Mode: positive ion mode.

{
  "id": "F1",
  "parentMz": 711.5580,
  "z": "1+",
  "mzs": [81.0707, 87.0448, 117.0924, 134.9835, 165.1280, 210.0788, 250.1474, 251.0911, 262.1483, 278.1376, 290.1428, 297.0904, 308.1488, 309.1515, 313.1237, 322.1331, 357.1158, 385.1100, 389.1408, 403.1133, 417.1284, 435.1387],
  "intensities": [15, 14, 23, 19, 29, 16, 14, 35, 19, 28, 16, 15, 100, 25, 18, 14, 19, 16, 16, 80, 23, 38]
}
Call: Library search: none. No formula scored well. Fragments with one fitting formula: 165.1280 C11H17O+, 87.0448 C4H7O2+, 81.0707 C6H9+. Elutes at 369 s.

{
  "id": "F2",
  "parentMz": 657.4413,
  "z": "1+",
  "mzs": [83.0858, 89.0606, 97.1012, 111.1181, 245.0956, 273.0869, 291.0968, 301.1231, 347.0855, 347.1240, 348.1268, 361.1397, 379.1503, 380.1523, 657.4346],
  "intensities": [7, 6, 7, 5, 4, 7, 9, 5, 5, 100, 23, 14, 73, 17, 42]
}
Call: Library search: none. No formula scored well. Fragments with one fitting formula: 97.1012 C7H13+, 89.0606 C4H9O2+, 83.0858 C6H11+. Elutes at 369 s.

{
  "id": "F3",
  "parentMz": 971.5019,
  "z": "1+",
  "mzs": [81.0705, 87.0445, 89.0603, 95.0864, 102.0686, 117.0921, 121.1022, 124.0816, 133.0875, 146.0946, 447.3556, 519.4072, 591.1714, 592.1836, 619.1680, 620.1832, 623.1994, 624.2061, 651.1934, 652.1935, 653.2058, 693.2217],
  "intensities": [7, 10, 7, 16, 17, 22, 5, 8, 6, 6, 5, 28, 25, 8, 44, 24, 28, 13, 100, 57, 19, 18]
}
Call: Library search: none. No formula scored well. Fragments with one fitting formula: 95.0864 C7H11+, 89.0603 C4H9O2+, 87.0445 C4H7O2+, 81.0705 C6H9+. Elutes at 369 s.

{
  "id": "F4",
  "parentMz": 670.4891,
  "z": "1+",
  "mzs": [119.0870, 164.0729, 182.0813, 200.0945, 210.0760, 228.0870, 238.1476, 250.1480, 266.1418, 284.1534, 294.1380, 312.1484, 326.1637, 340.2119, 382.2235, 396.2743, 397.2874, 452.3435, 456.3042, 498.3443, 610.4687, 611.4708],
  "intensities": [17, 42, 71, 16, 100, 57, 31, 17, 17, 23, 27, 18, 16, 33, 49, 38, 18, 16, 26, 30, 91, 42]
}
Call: Best ion formula, uncertain: C37H68NO9+. Elutes at 370 s.
Peak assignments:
182.0813 C9H12NO3+
210.0760 C10H12NO4+
228.0870 C10H14NO5+
340.2119 C18H30NO5+
382.2235 C20H32NO6+
396.2743 C22H38NO5+
498.3443 C27H48NO7+ (C10H20O2 lost)
610.4687 C35H64NO7+ (C2H4O2 lost)

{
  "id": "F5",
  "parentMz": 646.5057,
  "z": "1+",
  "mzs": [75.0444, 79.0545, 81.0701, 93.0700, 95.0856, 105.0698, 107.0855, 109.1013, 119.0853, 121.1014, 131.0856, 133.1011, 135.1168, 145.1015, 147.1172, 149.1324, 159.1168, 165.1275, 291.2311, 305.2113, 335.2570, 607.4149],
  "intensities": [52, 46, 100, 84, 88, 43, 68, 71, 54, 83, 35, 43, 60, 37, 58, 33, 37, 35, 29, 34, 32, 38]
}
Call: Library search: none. Ranked ion formulas (unconfirmed): C39H68NO6+ (score 0.59, explains 96%). The first would be C39H64O6 as [M+NH4]+. Under C39H68NO6+: peaks explained: 335.2570 C21H35O3+, 305.2113 C19H29O3+, 291.2311 C19H31O2+, 165.1275 C11H17O+, 159.1168 C12H15+, 149.1324 C11H17+, 147.1172 C11H15+, 145.1015 C11H13+, 135.1168 C10H15+, 133.1011 C10H13+, 131.0856 C10H11+, 121.1014 C9H13+, 119.0853 C9H11+, 109.1013 C8H13+, 107.0855 C8H11+, 105.0698 C8H9+, 95.0856 C7H11+, 93.0700 C7H9+, 81.0701 C6H9+, 79.0545 C6H7+, 75.0444 C3H7O2+. Elutes at 370 s.

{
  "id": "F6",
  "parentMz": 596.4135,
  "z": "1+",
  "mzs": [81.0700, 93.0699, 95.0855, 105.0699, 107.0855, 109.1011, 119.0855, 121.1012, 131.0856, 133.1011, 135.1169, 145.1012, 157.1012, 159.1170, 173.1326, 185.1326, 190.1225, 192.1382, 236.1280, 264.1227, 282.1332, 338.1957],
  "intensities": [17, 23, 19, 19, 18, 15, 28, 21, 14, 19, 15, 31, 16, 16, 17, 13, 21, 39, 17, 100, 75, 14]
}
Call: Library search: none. Ranked ion formulas (unconfirmed): C33H58NO8+ (score 0.25, explains 100%). Fragments with one fitting formula: 173.1326 C13H17+, 159.1170 C12H15+, 157.1012 C12H13+, 145.1012 C11H13+, 135.1169 C10H15+, 133.1011 C10H13+, 131.0856 C10H11+, 121.1012 C9H13+, 119.0855 C9H11+, 109.1011 C8H13+, 107.0855 C8H11+, 105.0699 C8H9+, 95.0855 C7H11+, 93.0699 C7H9+, 81.0700 C6H9+. Elutes at 371 s.

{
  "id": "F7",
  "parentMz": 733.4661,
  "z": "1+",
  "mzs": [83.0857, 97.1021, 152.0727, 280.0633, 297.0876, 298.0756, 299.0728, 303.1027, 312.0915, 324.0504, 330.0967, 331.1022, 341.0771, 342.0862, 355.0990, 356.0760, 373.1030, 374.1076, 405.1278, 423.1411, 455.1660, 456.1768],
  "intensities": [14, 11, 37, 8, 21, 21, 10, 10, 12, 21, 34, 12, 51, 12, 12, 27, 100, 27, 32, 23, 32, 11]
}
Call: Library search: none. No formula scored well. Fragments with one fitting formula: 97.1021 C7H13+, 83.0857 C6H11+. Elutes at 371 s.

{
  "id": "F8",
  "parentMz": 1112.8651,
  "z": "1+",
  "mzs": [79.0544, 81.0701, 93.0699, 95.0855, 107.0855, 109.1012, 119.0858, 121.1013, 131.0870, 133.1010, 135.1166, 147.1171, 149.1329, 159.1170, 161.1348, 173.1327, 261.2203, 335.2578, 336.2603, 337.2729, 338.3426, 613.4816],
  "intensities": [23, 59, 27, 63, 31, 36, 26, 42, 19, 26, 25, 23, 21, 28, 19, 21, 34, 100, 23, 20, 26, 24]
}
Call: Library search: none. No formula scored well. Fragments with one fitting formula: 173.1327 C13H17+, 159.1170 C12H15+, 149.1329 C11H17+, 147.1171 C11H15+, 135.1166 C10H15+, 133.1010 C10H13+, 121.1013 C9H13+, 119.0858 C9H11+, 109.1012 C8H13+, 107.0855 C8H11+, 95.0855 C7H11+, 93.0699 C7H9+, 81.0701 C6H9+, 79.0544 C6H7+. Elutes at 372 s.

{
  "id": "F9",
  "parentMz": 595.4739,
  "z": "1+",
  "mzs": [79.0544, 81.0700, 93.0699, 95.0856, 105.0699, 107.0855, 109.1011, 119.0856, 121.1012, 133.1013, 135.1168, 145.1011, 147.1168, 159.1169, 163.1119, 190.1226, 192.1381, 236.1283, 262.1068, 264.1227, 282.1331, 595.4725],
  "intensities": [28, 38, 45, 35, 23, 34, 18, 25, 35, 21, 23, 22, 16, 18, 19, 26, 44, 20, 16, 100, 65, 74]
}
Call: Best ion formula, uncertain: C39H63O4+. Another ion of the same compound would help confirm this. Elutes at 372 s.
Peak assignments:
79.0544 C6H7+
81.0700 C6H9+
93.0699 C7H9+
95.0856 C7H11+
105.0699 C8H9+
107.0855 C8H11+
109.1011 C8H13+
119.0856 C9H11+
121.1012 C9H13+
133.1013 C10H13+
135.1168 C10H15+
145.1011 C11H13+
147.1168 C11H15+
159.1169 C12H15+
163.1119 C11H15O+
595.4725 C39H63O4+ (precursor)

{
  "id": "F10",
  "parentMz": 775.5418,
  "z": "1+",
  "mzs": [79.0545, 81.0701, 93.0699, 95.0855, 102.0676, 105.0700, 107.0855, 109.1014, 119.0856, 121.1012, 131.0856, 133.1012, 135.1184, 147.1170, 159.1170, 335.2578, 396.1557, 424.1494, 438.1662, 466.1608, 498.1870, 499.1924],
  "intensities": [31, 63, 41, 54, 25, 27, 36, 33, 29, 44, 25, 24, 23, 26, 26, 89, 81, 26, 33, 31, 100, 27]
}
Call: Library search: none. No formula scored well. Fragments with one fitting formula: 159.1170 C12H15+, 147.1170 C11H15+, 133.1012 C10H13+, 131.0856 C10H11+, 121.1012 C9H13+, 119.0856 C9H11+, 109.1014 C8H13+, 107.0855 C8H11+, 105.0700 C8H9+, 95.0855 C7H11+, 93.0699 C7H9+, 81.0701 C6H9+, 79.0545 C6H7+. Elutes at 373 s.

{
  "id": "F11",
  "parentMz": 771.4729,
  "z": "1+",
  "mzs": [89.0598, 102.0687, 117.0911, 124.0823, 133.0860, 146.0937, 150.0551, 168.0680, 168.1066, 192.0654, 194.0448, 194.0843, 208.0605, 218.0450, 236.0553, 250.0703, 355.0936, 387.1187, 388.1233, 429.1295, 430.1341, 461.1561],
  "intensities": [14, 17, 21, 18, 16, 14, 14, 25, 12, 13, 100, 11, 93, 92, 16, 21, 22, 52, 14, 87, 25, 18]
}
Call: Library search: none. No formula scored well. Fragments with one fitting formula: 89.0598 C4H9O2+. Elutes at 373 s.

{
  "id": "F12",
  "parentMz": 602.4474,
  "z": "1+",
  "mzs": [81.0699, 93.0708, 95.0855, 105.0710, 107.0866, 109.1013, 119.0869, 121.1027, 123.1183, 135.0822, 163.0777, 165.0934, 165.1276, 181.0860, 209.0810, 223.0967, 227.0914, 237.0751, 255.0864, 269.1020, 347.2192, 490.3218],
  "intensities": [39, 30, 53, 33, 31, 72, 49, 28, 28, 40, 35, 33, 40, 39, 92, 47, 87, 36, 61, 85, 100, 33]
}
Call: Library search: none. No formula scored well. Fragments with one fitting formula: 165.1276 C11H17O+, 109.1013 C8H13+, 95.0855 C7H11+, 93.0708 C7H9+, 81.0699 C6H9+. Elutes at 373 s.

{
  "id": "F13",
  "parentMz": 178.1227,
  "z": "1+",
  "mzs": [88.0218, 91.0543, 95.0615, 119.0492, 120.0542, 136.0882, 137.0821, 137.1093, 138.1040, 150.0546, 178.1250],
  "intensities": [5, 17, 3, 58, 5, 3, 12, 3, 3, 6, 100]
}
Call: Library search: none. Ranked ion formulas (unconfirmed): C11H16NO+ (score 0.36, explains 52%). Neutral losses: C3H9N to 119.0492. Fragments with one fitting formula: 91.0543 C7H7+. Elutes at 374 s.

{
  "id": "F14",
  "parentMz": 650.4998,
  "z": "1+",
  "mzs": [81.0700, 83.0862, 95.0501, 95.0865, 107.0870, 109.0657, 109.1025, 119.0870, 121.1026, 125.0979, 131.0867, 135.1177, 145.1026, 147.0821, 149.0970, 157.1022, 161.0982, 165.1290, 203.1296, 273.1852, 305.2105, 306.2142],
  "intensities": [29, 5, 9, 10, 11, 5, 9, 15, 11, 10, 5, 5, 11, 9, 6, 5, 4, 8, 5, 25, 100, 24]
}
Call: Likely formula C38H64O7 ([M+NH4]+, ion C38H68NO7+). Elutes at 374 s.
Peak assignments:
81.0700 C6H9+
83.0862 C6H11+
95.0501 C6H7O+
95.0865 C7H11+
109.0657 C7H9O+
135.1177 C10H15+
149.0970 C10H13O+
273.1852 C18H25O2+
305.2105 C19H29O3+

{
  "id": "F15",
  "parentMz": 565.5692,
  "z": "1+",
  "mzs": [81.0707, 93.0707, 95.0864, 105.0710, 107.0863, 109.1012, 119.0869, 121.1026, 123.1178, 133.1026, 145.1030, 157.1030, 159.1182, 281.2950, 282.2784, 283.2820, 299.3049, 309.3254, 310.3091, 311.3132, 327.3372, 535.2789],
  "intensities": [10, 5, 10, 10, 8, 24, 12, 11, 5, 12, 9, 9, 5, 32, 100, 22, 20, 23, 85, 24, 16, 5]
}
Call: [M+H]+ of C36H72N2O2; probably N-[2-(hexadecanoylamino)ethyl]octadecanamide, CCCCCCCCCCCCCCCCCC(=O)NCCNC(=O)CCCCCCCCCCCCCCC or a near isomer. Elutes at 374 s.
Peak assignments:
81.0707 C6H9+
93.0707 C7H9+
95.0864 C7H11+
107.0863 C8H11+
109.1012 C8H13+
123.1178 C9H15+
281.2950 C18H37N2+
282.2784 C18H36NO+
299.3049 C18H39N2O+
309.3254 C20H41N2+
310.3091 C20H40NO+
327.3372 C20H43N2O+
Possible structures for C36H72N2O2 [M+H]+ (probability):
N-[2-(hexadecanoylamino)ethyl]octadecanamide, CCCCCCCCCCCCCCCCCC(=O)NCCNC(=O)CCCCCCCCCCCCCCC (0.70)
other (0.30)

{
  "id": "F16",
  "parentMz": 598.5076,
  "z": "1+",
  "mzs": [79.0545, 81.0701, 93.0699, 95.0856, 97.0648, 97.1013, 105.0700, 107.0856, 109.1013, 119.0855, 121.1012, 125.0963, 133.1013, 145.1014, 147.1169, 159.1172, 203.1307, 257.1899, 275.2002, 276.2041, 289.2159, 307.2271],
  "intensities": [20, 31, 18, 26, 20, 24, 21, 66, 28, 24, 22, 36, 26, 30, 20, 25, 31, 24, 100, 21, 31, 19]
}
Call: Best ion formula, uncertain: C35H68NO6+. Another ion of the same compound would help confirm this. Elutes at 375 s.
Peak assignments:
79.0545 C6H7+
81.0701 C6H9+
93.0699 C7H9+
95.0856 C7H11+
97.0648 C6H9O+
97.1013 C7H13+
105.0700 C8H9+
107.0856 C8H11+
109.1013 C8H13+
119.0855 C9H11+
121.1012 C9H13+
125.0963 C8H13O+
133.1013 C10H13+
145.1014 C11H13+
147.1169 C11H15+
159.1172 C12H15+
203.1307 C13H17NO+•
257.1899 C18H25O+
275.2002 C18H27O2+
289.2159 C19H29O2+
307.2271 C19H31O3+

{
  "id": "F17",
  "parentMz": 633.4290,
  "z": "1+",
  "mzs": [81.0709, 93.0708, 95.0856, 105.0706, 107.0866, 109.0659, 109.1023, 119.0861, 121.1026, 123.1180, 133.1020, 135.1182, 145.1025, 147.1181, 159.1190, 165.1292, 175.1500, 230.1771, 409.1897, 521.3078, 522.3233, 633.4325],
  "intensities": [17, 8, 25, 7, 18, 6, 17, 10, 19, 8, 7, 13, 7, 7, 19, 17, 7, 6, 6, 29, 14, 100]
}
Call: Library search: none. No formula scored well. Fragments with one fitting formula: 133.1020 C10H13+, 119.0861 C9H11+, 105.0706 C8H9+, 95.0856 C7H11+, 93.0708 C7H9+. Elutes at 376 s.

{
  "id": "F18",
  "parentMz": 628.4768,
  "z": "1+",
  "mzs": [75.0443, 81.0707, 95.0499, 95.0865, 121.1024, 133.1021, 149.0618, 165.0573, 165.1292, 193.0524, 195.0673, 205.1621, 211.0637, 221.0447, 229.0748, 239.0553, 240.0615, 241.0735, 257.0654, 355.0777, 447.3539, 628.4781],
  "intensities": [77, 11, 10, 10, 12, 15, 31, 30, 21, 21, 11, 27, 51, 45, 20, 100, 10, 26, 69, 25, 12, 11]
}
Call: Best ion formula, uncertain: C35H66NO8+. A better scan would help confirm this. Elutes at 376 s.
Peak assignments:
75.0443 C3H7O2+
81.0707 C6H9+
95.0499 C6H7O+
95.0865 C7H11+
133.1021 C10H13+
165.0573 C12H7N+•
193.0524 C13H7NO+•
195.0673 C13H9NO+•
211.0637 C13H9NO2+•
221.0447 C11H9O5+
239.0553 C11H11O6+
257.0654 C11H13O7+
628.4781 C35H66NO8+ (precursor)

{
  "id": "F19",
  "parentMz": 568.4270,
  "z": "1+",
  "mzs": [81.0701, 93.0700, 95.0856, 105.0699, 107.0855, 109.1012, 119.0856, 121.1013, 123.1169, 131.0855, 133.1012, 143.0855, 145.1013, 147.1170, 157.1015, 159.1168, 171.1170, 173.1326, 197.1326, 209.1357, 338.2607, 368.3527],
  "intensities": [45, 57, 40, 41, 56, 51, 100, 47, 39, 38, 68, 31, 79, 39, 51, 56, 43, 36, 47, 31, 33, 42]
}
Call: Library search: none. Ranked ion formulas (unconfirmed): C36H59NO2P+ (score 0.09, explains 100%). Fragments with one fitting formula: 173.1326 C13H17+, 171.1170 C13H15+, 159.1168 C12H15+, 157.1015 C12H13+, 147.1170 C11H15+, 145.1013 C11H13+, 143.0855 C11H11+, 133.1012 C10H13+, 131.0855 C10H11+, 123.1169 C9H15+, 121.1013 C9H13+, 119.0856 C9H11+, 109.1012 C8H13+, 107.0855 C8H11+, 105.0699 C8H9+, 95.0856 C7H11+, 93.0700 C7H9+, 81.0701 C6H9+. Elutes at 376 s.

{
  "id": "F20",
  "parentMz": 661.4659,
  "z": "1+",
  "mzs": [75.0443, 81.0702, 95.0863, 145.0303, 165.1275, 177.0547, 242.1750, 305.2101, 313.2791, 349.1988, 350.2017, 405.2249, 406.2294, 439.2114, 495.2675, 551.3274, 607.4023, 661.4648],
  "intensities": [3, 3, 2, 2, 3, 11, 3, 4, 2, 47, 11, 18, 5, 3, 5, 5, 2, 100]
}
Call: Best ion formula, uncertain: C37H66NaO8+. Elutes at 377 s.
Peak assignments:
75.0443 C3H7O2+
81.0702 C6H9+
95.0863 C7H11+
165.1275 C11H17O+
177.0547 C10H9O3+
349.1988 C18H30NaO5+
405.2249 C21H34NaO6+
661.4648 C37H66NaO8+ (precursor)
Possible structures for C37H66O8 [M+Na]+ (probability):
CCCCCCCCCCCCCCCC(=O)OCC(O)COC(=O)CC=CCC1C(O)CC(O)C1C=CC(O)CCCCC (0.23)
CCCCCC(O)C=CC1C(O)CC(O)C1CC=CCC(=O)OCC(O)COC(=O)CCCCCCCCCCCCC(C)C (0.13)
other (0.64)

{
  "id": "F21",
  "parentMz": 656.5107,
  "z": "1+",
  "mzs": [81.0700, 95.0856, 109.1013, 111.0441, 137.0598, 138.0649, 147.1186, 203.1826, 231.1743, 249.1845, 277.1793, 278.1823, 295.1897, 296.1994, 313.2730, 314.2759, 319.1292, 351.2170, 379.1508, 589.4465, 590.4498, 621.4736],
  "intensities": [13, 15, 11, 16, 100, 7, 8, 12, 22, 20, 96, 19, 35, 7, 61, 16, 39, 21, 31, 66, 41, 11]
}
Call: Likely formula C37H66O8 ([M+NH4]+, ion C37H70NO8+). Elutes at 377 s.
Peak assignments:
81.0700 C6H9+
95.0856 C7H11+
109.1013 C8H13+
111.0441 C6H7O2+
137.0598 C8H9O2+
231.1743 C16H23O+
249.1845 C16H25O2+
277.1793 C17H25O3+
295.1897 C17H27O4+
296.1994 C20H26NO+
313.2730 C19H37O3+
351.2170 C20H31O5+
589.4465 C36H61O6+ (CH9NO2 lost)
621.4736 C37H65O7+ (H2O + NH3 lost)

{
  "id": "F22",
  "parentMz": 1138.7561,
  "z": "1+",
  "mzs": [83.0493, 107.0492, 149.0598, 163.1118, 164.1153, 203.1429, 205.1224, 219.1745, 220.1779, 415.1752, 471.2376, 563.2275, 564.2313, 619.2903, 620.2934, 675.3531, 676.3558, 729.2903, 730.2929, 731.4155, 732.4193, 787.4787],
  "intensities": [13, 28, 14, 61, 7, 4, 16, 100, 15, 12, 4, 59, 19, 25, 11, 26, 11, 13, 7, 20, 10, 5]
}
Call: Best ion formula, uncertain: C69H104NO12+. Elutes at 378 s.
Peak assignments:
83.0493 C5H7O+
107.0492 C7H7O+
149.0598 C9H9O2+
163.1118 C11H15O+
203.1429 C14H19O+
205.1224 C13H17O2+
219.1745 C15H23O+
415.1752 C23H27O7+
471.2376 C27H35O7+
675.3531 C40H51O9+
729.2903 C41H45O12+
731.4155 C44H59O9+
787.4787 C48H67O9+
Possible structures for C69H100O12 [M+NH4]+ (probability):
CC(C)(C)c1cc(CCC(=O)OC(OC(=O)CCc2cc(C(C)(C)C)c(O)c(C(C)(C)C)c2)(OC(=O)CCc2cc(C(C)(C)C)c(O)c(C(C)(C)C)c2)OC(=O)CCc2cc(C(C)(C)C)c(O)c(C(C)(C)C)c2)cc(C(C)(C)C)c1O (0.11)
CC(C)(C)c1cc(CCC(=O)OCC(COC(=O)CCc2cc(C(C)(C)C)c(O)c(C(C)(C)C)c2)(COC(=O)CCc2cc(C(C)(C)C)c(O)c(C(C)(C)C)c2)COC(=O)CCc2cc(C(C)(C)C)c(O)c(C(C)(C)C)c2)ccc1O (0.09)
other (0.80)

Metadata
Organism: Zea mays with Bacillus subtilis
MS platform: Q-Exactive
Preparation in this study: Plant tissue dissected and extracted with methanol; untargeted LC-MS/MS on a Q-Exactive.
Material: corn plant tissue
Extract: methanol
Treatment: Bacillus subtilis inoculation
Title: Corn-Bacillus Interaction V
Repository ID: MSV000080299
